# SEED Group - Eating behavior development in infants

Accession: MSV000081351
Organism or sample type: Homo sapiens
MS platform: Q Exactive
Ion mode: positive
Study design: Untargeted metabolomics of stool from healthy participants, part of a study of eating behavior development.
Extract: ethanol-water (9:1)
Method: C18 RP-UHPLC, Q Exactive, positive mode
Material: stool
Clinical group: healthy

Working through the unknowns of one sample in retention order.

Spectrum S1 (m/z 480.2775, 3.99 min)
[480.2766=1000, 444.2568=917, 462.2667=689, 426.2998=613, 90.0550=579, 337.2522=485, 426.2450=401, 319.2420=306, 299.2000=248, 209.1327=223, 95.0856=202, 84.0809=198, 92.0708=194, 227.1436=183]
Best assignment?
[M+H-2H2O]+ of C26H45NO7S; probably Taurocholic acid, CC(CCC(=O)NCCS(=O)(=O)O)C1CCC2C3C(O)CC4CC(O)CCC4(C)C3CC(O)C12C or a near isomer. Likely class: Steroids and steroid derivatives. Confidence 0.82.
Peaks:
84.0809 C5H10N+
90.0550 C3H8NO2+
92.0708 C3H10NO2+
95.0856 C7H11+
209.1327 C16H17+
227.1436 C16H19O+
299.2000 C20H27O2+
319.2420 C24H31+
337.2522 C24H33O+
426.2450 C26H36NO2S+ (3 H2O lost)
444.2568 C26H38NO3S+ (2 H2O lost)
462.2667 C26H40NO4S+ (H2O lost)
480.2766 C26H42NO5S+ (precursor)
Possible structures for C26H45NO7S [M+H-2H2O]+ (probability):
Taurocholic acid, CC(CCC(=O)NCCS(=O)(=O)O)C1CCC2C3C(O)CC4CC(O)CCC4(C)C3CC(O)C12C: 20%
none of these: 80%

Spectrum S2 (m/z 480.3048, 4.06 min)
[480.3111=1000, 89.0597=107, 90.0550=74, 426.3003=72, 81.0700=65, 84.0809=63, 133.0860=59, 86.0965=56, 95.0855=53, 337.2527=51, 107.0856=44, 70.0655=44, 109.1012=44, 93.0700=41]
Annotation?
Small ions: 109.1012 C8H13+, 107.0856 C8H11+, 95.0855 C7H11+, 93.0700 C7H9+, 90.0550 C3H8NO2+, 89.0597 C4H9O2+, 86.0965 C5H12N+, 84.0809 C5H10N+, 81.0700 C6H9+, 70.0655 C4H8N+. Often a marker: 89.0597 (polyethylene glycol unit), 86.0965 (leucine or isoleucine immonium), 84.0809 (lysine or pipecolate immonium); isomers are possible. Formula: undetermined. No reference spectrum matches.

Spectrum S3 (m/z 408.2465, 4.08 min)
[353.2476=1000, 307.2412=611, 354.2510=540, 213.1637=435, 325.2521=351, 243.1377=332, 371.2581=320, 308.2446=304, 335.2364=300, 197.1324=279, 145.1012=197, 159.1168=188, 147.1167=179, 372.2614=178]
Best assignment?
Ion formula probably C19H35N3NaO5+. Another ion of the same compound would help confirm this. Confidence 0.73.
Peaks:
145.1012 C11H13+
147.1167 C11H15+
159.1168 C12H15+
197.1324 C15H17+
213.1637 C16H21+
243.1377 C16H19O2+
354.2510 C19H34N2O4+•

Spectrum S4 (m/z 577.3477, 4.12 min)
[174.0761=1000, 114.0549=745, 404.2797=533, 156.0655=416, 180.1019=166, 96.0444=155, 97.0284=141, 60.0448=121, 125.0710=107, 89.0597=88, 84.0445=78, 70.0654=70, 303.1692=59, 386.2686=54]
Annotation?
Ion formula probably C31H49N2O8+. Confidence 0.77.
Peaks:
60.0448 C2H6NO+
70.0654 C4H8N+
84.0445 C4H6NO+
96.0444 C5H6NO+
97.0284 C5H5O2+
114.0549 C5H8NO2+
125.0710 C6H9N2O+
156.0655 C7H10NO3+
174.0761 C7H12NO4+
180.1019 C10H14NO2+
303.1692 C17H23N2O3+
386.2686 C24H36NO3+
404.2797 C24H38NO4+

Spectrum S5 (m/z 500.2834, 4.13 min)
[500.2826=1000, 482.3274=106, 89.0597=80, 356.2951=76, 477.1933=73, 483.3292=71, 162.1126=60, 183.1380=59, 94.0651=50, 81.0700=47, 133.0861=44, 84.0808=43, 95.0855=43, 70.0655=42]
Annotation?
Small ions: 162.1126 C7H16NO3+, 95.0855 C7H11+, 94.0651 C6H8N+, 89.0597 C4H9O2+, 84.0808 C5H10N+, 81.0700 C6H9+, 70.0655 C4H8N+. Often a marker: 89.0597 (polyethylene glycol unit), 84.0808 (lysine or pipecolate immonium), 70.0655 (proline immonium); isomers are possible. Formula: undetermined. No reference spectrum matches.

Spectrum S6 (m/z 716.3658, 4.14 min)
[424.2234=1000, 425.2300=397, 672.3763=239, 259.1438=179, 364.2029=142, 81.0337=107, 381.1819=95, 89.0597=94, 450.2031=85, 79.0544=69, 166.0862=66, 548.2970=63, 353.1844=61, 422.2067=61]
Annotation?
Mass differences fit CO2 to 672.3763. Small ions: 89.0597 C4H9O2+, 81.0337 C5H5O+, 79.0544 C6H7+. Formula: undetermined. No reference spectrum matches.

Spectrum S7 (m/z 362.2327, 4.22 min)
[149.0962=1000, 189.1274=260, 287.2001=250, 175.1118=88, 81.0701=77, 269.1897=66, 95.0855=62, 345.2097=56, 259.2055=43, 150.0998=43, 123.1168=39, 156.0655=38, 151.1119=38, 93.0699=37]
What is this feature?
Ion formula probably C21H32NO4+. Confidence 0.83.
Peaks:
81.0701 C6H9+
95.0855 C7H11+
149.0962 C10H13O+
175.1118 C12H15O+
189.1274 C13H17O+
259.2055 C18H27O+
269.1897 C19H25O+ (C2H7NO3 lost)
287.2001 C19H27O2+ (C2H5NO2 lost)

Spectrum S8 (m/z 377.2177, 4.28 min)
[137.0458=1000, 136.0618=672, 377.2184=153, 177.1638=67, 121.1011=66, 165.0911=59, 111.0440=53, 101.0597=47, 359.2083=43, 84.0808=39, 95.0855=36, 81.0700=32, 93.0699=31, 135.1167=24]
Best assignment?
Small ions: 137.0458 C5H5N4O+, 136.0618 C5H6N5+, 121.1011 C9H13+, 111.0440 C6H7O2+. Often a marker: 136.0618 (protonated adenine); isomers are possible. Formula: undetermined. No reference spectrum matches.

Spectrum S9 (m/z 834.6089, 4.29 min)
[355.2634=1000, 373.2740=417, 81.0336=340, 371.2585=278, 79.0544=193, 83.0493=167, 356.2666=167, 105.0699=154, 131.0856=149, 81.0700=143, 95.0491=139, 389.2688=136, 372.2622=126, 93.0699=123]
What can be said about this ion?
Ion formula probably C48H84NO10+. Another ion of the same compound would help confirm this. Confidence 0.75.
Peaks:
79.0544 C6H7+
81.0336 C5H5O+
81.0700 C6H9+
83.0493 C5H7O+
93.0699 C7H9+
95.0491 C6H7O+
105.0699 C8H9+
131.0856 C10H11+
355.2634 C24H35O2+
371.2585 C24H35O3+
373.2740 C24H37O3+
389.2688 C24H37O4+

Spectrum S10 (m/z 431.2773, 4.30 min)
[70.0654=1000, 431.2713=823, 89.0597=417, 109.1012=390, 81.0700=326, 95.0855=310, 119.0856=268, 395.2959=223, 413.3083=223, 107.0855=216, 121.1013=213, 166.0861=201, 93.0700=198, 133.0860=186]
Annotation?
Small ions: 121.1013 C9H13+, 119.0856 C9H11+, 109.1012 C8H13+, 107.0855 C8H11+, 95.0855 C7H11+, 93.0700 C7H9+, 89.0597 C4H9O2+, 81.0700 C6H9+, 70.0654 C4H8N+. Often a marker: 89.0597 (polyethylene glycol unit), 70.0654 (proline immonium); isomers are possible. Formula: undetermined. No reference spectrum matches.

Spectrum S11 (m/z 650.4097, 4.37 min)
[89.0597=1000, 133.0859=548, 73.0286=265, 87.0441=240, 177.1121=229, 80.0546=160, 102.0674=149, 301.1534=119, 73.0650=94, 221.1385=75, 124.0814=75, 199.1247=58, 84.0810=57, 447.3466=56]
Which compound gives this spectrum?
Small ions: 89.0597 C4H9O2+, 87.0441 C4H7O2+, 84.0810 C5H10N+, 73.0650 C4H9O+, 73.0286 C3H5O2+. Often a marker: 89.0597 (polyethylene glycol unit); isomers are possible. Formula: undetermined. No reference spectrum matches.

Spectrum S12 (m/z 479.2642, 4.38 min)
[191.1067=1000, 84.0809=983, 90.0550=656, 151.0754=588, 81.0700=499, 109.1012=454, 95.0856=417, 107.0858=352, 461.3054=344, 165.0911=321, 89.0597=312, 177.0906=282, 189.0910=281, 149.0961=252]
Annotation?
Small ions: 149.0961 C10H13O+, 109.1012 C8H13+, 107.0858 C8H11+, 95.0856 C7H11+, 90.0550 C3H8NO2+, 89.0597 C4H9O2+, 84.0809 C5H10N+, 81.0700 C6H9+. Often a marker: 89.0597 (polyethylene glycol unit), 84.0809 (lysine or pipecolate immonium); isomers are possible. Formula: undetermined. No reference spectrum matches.

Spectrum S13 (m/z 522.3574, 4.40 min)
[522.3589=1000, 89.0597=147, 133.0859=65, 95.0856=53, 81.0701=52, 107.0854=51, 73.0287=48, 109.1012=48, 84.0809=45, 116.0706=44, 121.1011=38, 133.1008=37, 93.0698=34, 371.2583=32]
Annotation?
Small ions: 121.1011 C9H13+, 116.0706 C5H10NO2+, 109.1012 C8H13+, 107.0854 C8H11+, 95.0856 C7H11+, 93.0698 C7H9+, 89.0597 C4H9O2+, 84.0809 C5H10N+, 81.0701 C6H9+, 73.0287 C3H5O2+. Often a marker: 89.0597 (polyethylene glycol unit), 84.0809 (lysine or pipecolate immonium); isomers are possible. Formula: undetermined. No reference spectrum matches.

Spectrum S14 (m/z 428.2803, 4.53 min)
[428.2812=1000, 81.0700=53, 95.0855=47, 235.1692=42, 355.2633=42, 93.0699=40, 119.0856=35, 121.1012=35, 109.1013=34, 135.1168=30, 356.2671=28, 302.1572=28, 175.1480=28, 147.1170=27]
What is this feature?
Small ions: 147.1170 C11H15+, 135.1168 C10H15+, 121.1012 C9H13+, 119.0856 C9H11+, 109.1013 C8H13+, 95.0855 C7H11+, 93.0699 C7H9+, 81.0700 C6H9+. Tentative formulas, best first: C26H38NO4+ 0.48. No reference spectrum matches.

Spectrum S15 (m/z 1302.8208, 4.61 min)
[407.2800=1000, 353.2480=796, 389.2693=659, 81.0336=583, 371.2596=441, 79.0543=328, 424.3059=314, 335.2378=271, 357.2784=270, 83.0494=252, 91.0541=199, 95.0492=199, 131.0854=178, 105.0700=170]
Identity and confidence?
Small ions: 131.0854 C10H11+, 105.0700 C8H9+, 95.0492 C6H7O+, 91.0541 C7H7+, 83.0494 C5H7O+, 81.0336 C5H5O+, 79.0543 C6H7+. Often a marker: 91.0541 (benzyl or tropylium); isomers are possible. Formula: undetermined. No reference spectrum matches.
